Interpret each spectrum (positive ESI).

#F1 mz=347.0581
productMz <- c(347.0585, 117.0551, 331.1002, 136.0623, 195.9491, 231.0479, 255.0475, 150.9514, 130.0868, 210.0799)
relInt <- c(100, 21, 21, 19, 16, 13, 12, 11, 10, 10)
Best ion formula, uncertain: C11H16NaO11+. (p = 0.56). Elutes at 93 s.
Peak assignments: 347.0585 precursor; 255.0475 C9H12NaO7+ (loss of C2H4O4); 231.0479 C7H12NaO7+; 195.9491 C3O10+•; 117.0551 C5H9O3+

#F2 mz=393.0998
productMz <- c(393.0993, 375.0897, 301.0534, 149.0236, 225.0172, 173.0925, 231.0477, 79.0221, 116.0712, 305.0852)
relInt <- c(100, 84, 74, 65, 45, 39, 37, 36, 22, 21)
Formula candidates: C11H25N2O9S2+ 0.15. Mass differences fit H2O to 375.0897, C6H10O5 to 231.0477. Fragments with one fitting formula: 173.0925 C7H13N2O3+, 116.0712 C5H10NO2+. Elutes at 93 s.

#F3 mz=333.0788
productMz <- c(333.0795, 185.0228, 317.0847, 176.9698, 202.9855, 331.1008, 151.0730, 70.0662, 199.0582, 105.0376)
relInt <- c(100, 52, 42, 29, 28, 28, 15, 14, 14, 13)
Fragments with one fitting formula: 70.0662 C4H8N+. Commonly read as 70.0662 (proline immonium), though other structures fit. Elutes at 94 s.

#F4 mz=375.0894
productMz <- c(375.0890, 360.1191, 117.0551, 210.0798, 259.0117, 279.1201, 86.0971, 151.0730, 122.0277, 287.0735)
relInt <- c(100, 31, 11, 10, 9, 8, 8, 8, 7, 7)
Fragments with one fitting formula: 117.0551 C5H9O3+, 86.0971 C5H12N+. Commonly read as 86.0971 (leucine or isoleucine immonium), though other structures fit. Elutes at 93 s.

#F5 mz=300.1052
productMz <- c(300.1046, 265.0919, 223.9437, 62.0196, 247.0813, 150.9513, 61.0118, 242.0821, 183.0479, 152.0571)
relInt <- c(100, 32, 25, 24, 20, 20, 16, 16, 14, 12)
No annotation. Elutes at 94 s.

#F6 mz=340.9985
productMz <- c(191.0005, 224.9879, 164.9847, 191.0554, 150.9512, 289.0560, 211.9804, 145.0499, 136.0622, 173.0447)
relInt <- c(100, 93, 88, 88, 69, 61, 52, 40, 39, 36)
No annotation. Elutes at 95 s.

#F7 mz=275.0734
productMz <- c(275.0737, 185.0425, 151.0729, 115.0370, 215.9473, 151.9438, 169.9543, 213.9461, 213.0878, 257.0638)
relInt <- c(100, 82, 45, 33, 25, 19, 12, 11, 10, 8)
Ion C9H16NaO8+, likely [M+Na]+ of C9H16O8; structure open. (p = 0.85). Elutes at 92 s.
Peak assignments: 275.0737 precursor; 257.0638 C9H14NaO7+ (loss of H2O); 185.0425 C6H10NaO5+ (loss of C3H6O3); 151.0729 C7H12NaO2+; 115.0370 C3H8NaO3+

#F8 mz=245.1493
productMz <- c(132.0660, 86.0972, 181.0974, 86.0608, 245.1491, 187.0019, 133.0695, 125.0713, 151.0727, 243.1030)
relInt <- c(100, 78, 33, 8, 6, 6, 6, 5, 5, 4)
[M+H]+ of C11H20N2O4; a weak lead is CC(C)CC(N)C(=O)N1CC(O)CC1C(=O)O or something close to it. Class: Carboxylic acids and derivatives. (p = 0.67). Elutes at 94 s.
Candidates for C11H20N2O4 [M+H]+, with the chance of each: CC(C)CC(N)C(=O)N1CC(O)CC1C(=O)O (0.67); isoleucyl-hydroxyproline, CCC(C)C(N)C(=O)N1CC(O)CC1C(=O)O (0.13); not listed (0.20)
Peak assignments: 245.1491 precursor; 181.0974 C9H13N2O2+ (loss of C2H8O2); 151.0727 C4H11N2O4+ (loss of C7H10); 132.0660 C5H10NO3+; 125.0713 C6H9N2O+; 86.0972 C5H12N+; 86.0608 C4H8NO+

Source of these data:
Organism: Fusarium fujikuroi
MS platform: Q Exactive
Material: culture extract
Medium: high-nitrogen ICI medium (60 mM NH4NO3)
Treatment: unconditioned medium control
Dataset: Fusarium
